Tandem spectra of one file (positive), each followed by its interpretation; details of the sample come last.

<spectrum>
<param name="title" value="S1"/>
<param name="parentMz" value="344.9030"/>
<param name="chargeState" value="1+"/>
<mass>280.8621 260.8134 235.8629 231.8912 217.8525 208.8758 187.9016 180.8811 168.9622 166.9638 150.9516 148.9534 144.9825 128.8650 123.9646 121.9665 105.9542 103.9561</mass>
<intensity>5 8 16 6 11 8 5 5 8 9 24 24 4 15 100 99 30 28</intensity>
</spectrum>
Reads as inorganic or metal-containing ion. Estimated probability 0.80. It comes off at 0.4 min.

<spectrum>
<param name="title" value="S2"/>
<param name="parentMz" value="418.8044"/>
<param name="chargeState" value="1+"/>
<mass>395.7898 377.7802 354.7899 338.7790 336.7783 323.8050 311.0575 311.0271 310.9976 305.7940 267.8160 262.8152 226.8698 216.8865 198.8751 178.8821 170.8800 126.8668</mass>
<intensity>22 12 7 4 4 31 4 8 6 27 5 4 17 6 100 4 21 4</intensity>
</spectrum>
Reads as inorganic or metal-containing ion. Estimated probability 0.80. It comes off at 0.9 min.

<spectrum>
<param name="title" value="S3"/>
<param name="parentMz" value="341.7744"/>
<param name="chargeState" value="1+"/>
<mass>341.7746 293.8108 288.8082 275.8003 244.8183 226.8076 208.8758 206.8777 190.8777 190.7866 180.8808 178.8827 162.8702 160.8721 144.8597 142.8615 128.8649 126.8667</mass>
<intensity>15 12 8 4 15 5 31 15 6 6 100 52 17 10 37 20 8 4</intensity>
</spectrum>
Reads as inorganic or metal-containing ion. Estimated probability 0.80. It comes off at 0.4 min.

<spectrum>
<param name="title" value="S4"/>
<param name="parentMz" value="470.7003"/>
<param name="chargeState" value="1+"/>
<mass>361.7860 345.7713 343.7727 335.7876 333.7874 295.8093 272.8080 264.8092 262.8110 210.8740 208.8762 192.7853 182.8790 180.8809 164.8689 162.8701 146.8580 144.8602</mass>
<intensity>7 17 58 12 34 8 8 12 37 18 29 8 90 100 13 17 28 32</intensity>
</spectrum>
Reads as inorganic or metal-containing ion. Estimated probability 0.80. It comes off at 0.4 min.

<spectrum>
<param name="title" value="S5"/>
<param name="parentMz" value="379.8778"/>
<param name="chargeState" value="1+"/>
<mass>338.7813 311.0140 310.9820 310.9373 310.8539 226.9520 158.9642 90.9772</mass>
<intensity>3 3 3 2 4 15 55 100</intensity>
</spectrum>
Reads as inorganic or metal-containing ion. Estimated probability 0.80. It comes off at 0.9 min.

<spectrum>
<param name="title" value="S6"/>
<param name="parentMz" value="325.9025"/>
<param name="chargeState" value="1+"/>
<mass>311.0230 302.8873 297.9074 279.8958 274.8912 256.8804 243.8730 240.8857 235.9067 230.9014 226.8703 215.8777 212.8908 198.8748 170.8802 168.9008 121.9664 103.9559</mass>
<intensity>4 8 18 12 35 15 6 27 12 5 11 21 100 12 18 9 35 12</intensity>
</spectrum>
Reads as inorganic or metal-containing ion. Estimated probability 0.80. It comes off at 0.7 min.

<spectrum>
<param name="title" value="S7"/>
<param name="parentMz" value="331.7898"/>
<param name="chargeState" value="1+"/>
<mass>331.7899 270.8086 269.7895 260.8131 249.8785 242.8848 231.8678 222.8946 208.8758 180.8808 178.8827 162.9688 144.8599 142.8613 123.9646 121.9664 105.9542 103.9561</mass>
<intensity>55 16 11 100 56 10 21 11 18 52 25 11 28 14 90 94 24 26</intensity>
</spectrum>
Reads as inorganic or metal-containing ion. Estimated probability 0.65. It comes off at 0.4 min.

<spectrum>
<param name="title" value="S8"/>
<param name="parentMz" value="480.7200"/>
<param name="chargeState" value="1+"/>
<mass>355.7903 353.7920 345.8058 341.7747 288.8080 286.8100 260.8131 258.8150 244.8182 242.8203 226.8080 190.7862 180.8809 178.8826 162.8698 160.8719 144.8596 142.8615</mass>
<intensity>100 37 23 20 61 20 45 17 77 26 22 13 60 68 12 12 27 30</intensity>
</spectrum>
Reads as inorganic or metal-containing ion. Estimated probability 0.80. It comes off at 0.3 min.

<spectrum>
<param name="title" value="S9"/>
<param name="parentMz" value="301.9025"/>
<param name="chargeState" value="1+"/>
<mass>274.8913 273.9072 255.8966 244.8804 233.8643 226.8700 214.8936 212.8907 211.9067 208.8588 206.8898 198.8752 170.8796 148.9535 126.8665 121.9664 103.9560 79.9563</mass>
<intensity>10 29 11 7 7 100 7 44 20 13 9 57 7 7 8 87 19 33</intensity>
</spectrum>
Reads as inorganic or metal-containing ion. Estimated probability 0.80. It comes off at 1.1 min.

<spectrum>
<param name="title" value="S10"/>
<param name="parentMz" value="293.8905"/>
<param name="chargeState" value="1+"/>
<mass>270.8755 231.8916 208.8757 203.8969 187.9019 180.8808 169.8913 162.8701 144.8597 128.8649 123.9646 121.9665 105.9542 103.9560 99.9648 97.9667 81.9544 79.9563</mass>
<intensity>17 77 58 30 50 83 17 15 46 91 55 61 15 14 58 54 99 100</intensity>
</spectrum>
Reads as inorganic or metal-containing ion. Estimated probability 0.80. It comes off at 0.3 min.

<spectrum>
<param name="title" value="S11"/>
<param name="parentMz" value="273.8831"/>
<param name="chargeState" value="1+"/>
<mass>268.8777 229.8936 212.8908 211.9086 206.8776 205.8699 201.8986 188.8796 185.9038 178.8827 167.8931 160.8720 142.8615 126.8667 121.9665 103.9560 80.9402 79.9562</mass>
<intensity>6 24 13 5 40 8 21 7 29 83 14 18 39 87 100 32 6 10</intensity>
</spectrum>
Reads as inorganic or metal-containing ion. Estimated probability 0.80. It comes off at 0.4 min.

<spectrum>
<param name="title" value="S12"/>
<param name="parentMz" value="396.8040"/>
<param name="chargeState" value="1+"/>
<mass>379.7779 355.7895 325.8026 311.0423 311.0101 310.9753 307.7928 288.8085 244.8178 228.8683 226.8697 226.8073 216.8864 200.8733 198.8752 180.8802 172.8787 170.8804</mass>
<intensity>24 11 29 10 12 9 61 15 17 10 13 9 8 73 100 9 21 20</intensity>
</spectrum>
Reads as inorganic or metal-containing ion. Estimated probability 0.80. It comes off at 1.1 min.

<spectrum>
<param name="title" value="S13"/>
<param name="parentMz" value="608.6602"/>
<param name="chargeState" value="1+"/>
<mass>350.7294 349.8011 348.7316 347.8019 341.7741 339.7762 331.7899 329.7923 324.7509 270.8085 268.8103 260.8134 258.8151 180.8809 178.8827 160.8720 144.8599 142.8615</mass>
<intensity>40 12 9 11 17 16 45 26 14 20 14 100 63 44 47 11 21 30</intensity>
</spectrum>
Reads as inorganic or metal-containing ion. Estimated probability 0.65. It comes off at 0.4 min.

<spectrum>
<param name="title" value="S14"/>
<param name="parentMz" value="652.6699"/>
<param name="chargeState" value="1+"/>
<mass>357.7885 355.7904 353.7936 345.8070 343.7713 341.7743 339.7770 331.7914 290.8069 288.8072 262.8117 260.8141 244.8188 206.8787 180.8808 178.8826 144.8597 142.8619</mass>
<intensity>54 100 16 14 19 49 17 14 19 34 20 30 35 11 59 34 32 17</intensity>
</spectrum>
Reads as inorganic or metal-containing ion. Estimated probability 0.65. It comes off at 0.4 min.

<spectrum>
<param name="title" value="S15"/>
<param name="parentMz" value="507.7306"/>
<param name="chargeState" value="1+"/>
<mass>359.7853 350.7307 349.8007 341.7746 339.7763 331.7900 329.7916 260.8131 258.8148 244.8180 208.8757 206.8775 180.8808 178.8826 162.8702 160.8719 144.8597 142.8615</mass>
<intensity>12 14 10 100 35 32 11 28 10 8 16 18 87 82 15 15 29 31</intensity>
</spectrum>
Reads as inorganic or metal-containing ion. Estimated probability 0.80. It comes off at 0.3 min.

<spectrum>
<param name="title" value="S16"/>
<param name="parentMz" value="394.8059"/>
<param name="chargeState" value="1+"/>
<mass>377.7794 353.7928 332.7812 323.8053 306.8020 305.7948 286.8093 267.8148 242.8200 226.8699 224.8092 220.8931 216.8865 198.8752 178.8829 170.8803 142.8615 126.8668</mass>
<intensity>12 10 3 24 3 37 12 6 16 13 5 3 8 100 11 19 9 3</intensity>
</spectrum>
Reads as inorganic or metal-containing ion. Estimated probability 0.80. It comes off at 0.5 min.

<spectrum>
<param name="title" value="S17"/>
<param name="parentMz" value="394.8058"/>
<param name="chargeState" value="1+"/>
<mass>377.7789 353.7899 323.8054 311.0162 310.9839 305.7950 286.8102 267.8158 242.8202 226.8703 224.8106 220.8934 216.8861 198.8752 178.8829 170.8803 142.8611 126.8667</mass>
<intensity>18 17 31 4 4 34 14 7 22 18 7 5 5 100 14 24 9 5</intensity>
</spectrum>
Reads as inorganic or metal-containing ion. Estimated probability 0.80. It comes off at 0.8 min.

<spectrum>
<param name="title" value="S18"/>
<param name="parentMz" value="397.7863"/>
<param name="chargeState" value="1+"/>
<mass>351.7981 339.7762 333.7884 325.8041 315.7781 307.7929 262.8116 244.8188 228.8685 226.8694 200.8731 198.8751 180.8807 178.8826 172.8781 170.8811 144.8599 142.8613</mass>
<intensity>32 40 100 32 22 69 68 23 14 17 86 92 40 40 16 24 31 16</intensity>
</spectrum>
Reads as inorganic or metal-containing ion. Estimated probability 0.65. It comes off at 0.3 min.

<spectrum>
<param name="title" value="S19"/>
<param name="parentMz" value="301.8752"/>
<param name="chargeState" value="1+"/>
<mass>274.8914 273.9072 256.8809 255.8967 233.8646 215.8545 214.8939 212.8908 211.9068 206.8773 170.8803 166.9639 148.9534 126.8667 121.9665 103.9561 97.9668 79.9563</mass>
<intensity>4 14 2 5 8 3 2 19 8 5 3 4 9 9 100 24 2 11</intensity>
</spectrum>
Reads as inorganic or metal-containing ion. Estimated probability 0.80. It comes off at 0.4 min.

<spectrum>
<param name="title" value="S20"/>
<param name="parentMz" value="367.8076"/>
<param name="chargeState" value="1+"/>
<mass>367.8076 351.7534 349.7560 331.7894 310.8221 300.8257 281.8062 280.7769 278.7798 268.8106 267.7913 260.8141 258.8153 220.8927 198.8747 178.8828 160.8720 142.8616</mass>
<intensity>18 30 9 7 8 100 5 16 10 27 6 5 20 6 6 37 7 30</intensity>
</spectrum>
Reads as inorganic or metal-containing ion. Estimated probability 0.65. It comes off at 0.4 min.

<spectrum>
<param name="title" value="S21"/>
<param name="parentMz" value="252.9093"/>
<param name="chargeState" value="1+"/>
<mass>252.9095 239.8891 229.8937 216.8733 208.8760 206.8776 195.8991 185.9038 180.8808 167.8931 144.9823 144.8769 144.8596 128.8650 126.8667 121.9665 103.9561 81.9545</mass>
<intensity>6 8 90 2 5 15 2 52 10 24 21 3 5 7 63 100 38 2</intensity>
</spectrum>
Reads as inorganic or metal-containing ion. Estimated probability 0.80. It comes off at 0.4 min.

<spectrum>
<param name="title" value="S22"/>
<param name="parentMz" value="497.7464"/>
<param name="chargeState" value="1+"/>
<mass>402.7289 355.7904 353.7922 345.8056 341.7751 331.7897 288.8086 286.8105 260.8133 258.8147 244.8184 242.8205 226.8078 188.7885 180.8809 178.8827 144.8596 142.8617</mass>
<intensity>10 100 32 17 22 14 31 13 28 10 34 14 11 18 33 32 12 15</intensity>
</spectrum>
Reads as inorganic or metal-containing ion. Estimated probability 0.65. It comes off at 0.4 min.

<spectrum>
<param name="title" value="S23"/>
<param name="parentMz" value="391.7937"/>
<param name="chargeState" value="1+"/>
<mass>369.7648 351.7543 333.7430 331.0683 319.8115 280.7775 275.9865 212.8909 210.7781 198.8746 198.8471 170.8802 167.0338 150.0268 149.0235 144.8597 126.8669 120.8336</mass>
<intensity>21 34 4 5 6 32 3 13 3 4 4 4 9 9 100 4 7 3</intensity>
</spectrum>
Reads as inorganic or metal-containing ion. Estimated probability 0.65. It comes off at 0.4 min.

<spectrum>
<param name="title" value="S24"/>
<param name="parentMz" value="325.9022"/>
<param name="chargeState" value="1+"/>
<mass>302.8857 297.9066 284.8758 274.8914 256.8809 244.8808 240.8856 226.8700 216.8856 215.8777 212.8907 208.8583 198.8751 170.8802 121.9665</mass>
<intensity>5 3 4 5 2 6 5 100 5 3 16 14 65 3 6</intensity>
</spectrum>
Reads as inorganic or metal-containing ion. Estimated probability 0.80. It comes off at 1.1 min.

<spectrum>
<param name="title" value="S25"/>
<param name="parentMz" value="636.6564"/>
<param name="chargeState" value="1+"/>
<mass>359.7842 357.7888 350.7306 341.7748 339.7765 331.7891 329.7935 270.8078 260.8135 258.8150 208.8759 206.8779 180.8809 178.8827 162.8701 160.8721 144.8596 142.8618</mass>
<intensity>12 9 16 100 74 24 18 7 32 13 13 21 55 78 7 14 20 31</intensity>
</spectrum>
Reads as inorganic or metal-containing ion. Estimated probability 0.65. It comes off at 0.4 min.

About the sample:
Mass spectrometer: Q Exactive
Study design: Benchmarking of a chelomics approach (post-column metal infusion to detect metal-binding compounds) against native metabolomics. Tested on E. coli Nissle culture extracts with domoic acid and on purified siderophore and domoic acid standards.
Material: domoic acid standard
Run type: standard
Title: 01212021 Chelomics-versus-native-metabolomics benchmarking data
Keywords: siderophore, benchmarking, metal-binding, domoic acid
